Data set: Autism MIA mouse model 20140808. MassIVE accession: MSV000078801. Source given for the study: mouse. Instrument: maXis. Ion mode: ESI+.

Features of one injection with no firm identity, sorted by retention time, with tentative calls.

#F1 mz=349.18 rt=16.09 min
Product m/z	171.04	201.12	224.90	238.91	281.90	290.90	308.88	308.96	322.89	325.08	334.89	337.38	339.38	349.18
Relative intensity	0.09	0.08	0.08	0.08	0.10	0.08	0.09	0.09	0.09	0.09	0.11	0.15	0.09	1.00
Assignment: Tentative composition C12H25N6O6+. This spectrum alone may not be enough to confirm it.

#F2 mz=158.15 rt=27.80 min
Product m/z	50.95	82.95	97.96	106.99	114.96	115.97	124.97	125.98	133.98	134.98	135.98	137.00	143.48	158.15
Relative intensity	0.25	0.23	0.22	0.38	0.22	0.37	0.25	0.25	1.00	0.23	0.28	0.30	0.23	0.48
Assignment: Tentative composition C9H20NO+. This spectrum alone may not be enough to confirm it.

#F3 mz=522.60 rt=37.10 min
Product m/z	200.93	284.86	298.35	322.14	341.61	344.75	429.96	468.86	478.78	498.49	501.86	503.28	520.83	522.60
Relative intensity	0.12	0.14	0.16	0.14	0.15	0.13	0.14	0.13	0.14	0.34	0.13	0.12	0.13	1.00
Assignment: Tentative composition C36H76N+. This spectrum alone may not be enough to confirm it.
